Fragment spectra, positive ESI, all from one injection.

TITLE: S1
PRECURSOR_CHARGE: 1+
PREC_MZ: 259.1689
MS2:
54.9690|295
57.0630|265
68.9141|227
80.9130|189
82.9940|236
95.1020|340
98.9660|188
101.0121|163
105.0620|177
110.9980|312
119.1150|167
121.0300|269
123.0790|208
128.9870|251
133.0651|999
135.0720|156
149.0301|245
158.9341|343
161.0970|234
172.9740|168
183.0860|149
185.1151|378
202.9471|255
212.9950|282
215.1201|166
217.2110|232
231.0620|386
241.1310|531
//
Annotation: No confident match or formula. Retention 12.4 min.

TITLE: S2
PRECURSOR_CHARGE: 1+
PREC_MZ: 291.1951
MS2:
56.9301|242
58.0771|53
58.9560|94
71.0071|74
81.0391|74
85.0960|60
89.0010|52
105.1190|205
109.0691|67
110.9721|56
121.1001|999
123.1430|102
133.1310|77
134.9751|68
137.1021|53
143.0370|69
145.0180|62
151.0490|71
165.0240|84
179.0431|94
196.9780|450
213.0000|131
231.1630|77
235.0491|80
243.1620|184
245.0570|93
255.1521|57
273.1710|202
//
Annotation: Best ion formula, uncertain: C18H27O3+. Retention 12.4 min.

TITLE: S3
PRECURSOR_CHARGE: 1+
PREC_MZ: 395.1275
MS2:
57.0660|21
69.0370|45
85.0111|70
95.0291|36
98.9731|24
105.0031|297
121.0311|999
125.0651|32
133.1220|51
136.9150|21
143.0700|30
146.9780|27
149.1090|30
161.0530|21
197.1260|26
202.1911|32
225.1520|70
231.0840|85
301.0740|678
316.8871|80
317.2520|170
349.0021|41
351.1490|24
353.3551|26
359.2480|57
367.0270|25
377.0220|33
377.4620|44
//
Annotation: The ion is C26H19O4+. This scan alone may not settle the call. Much of the strong signal is not assigned to this ion. Retention 12.4 min.

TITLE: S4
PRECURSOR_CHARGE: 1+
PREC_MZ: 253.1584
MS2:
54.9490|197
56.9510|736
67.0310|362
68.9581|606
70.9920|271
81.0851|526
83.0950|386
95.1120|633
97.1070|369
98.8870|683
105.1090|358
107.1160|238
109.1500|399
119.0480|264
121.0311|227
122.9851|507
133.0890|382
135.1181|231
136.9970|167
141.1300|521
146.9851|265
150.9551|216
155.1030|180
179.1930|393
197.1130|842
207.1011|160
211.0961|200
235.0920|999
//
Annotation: Best ion formula, uncertain: C18H21O+. Another ion of the same compound would help confirm this. Much of the strong signal is not assigned to this ion. Retention 12.4 min.

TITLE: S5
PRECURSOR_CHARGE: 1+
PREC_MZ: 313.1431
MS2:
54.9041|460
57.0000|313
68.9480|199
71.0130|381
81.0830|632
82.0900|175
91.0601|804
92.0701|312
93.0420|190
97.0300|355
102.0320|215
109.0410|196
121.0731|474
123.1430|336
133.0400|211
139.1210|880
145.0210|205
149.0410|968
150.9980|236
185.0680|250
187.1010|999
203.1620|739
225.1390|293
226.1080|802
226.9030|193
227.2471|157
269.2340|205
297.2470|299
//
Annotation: No confident match or formula. Retention 12.4 min.

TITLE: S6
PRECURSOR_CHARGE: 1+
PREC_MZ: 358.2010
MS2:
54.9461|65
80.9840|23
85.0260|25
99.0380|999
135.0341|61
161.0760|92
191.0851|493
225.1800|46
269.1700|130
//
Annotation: The ion is C21H28NO4+. This scan alone may not settle the call. Much of the strong signal is not assigned to this ion. Retention 12.4 min.

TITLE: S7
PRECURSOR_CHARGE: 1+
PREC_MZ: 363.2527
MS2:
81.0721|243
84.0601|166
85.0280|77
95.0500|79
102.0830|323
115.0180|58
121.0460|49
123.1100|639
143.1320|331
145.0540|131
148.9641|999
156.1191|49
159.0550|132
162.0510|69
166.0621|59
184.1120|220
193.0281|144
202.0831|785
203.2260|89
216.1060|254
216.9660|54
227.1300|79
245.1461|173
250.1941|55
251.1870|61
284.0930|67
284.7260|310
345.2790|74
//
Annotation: Best ion formula, uncertain: C22H35O4+. Much of the strong signal is not assigned to this ion. Retention 12.4 min.

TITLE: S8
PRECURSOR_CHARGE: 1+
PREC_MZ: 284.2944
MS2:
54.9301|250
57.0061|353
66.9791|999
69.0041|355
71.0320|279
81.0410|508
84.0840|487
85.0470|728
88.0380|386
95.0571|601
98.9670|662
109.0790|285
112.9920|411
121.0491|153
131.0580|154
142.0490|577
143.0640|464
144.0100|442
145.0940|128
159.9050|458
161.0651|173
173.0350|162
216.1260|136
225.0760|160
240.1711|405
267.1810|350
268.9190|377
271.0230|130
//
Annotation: Best ion formula, uncertain: C18H38NO+. Much of the strong signal is not assigned to this ion. Retention 12.4 min.

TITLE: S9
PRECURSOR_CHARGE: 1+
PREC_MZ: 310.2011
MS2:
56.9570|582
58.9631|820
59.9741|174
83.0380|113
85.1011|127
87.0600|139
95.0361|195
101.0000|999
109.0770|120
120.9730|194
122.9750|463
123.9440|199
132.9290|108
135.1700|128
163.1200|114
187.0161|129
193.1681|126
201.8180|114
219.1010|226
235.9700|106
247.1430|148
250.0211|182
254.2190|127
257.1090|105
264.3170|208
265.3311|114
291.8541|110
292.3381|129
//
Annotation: Best ion formula, uncertain: C17H28NO4+. Much of the strong signal is not assigned to this ion. Retention 12.4 min.

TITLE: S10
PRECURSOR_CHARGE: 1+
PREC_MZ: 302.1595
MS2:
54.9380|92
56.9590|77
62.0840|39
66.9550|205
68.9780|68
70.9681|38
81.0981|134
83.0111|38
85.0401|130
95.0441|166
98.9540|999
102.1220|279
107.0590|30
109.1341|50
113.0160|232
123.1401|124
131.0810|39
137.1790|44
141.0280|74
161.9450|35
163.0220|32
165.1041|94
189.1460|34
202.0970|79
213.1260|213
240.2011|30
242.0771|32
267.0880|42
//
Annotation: The ion is C14H24NO6+. This scan alone may not settle the call. Much of the strong signal is not assigned to this ion. Retention 12.4 min.

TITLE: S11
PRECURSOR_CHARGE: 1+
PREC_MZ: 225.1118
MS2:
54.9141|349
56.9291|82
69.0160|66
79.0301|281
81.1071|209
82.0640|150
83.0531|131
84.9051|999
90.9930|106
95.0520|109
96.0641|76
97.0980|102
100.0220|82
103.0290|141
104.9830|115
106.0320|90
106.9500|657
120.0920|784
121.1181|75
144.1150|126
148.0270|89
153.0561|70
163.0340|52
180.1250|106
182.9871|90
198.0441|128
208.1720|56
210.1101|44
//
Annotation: The ion is C12H17O4+. This scan alone may not settle the call. Much of the strong signal is not assigned to this ion. Retention 12.5 min.

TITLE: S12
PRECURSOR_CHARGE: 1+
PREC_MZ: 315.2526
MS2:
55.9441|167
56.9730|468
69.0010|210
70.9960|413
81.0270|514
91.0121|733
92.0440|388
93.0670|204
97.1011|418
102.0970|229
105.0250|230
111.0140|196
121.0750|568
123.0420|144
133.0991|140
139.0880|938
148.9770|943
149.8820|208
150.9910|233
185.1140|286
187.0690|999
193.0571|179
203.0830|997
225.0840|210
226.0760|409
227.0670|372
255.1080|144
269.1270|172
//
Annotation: Best ion formula, uncertain: C18H35O4+. This scan alone may not settle the call. Much of the strong signal is not assigned to this ion. Retention 12.5 min.

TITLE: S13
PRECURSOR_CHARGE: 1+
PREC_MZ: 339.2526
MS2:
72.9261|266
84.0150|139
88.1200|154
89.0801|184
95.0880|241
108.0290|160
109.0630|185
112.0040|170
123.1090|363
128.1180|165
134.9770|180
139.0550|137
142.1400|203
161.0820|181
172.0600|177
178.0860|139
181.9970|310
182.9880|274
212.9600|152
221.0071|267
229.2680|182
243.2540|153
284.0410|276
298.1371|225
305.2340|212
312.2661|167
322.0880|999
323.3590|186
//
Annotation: Unknown. Retention 12.4 min.

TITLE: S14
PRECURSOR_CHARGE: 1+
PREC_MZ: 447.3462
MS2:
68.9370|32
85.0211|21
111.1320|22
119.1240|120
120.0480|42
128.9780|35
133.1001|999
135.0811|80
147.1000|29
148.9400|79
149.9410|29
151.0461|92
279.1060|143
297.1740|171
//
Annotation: Best ion formula, uncertain: C28H47O4+. Confidence 0.77. Retention 12.4 min.
Peak formulas, by exact mass: 135.0811 = C9H11O+ | 133.1001 = C10H13+

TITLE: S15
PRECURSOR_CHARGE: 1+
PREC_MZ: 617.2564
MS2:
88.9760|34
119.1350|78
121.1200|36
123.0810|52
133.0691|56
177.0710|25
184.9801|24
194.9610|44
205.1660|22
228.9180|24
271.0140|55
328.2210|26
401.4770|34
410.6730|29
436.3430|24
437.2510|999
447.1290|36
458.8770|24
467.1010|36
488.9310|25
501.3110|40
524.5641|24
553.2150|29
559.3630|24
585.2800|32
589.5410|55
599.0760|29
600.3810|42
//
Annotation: Best ion formula, uncertain: C30H42NaO12+. Confidence 0.54. Retention 12.5 min.
Peak formulas, by exact mass: 123.0810 = C8H11O+

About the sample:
Organism or sample type: Homo sapiens
Acquired on: Orbitrap Eclipse
Material: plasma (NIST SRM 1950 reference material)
Method: MS/MS in quadrupole linear ion trap
Project: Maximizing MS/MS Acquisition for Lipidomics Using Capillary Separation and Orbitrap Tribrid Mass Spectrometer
Tags: lipidomics, nanoLC, tribrid instrument
Accession: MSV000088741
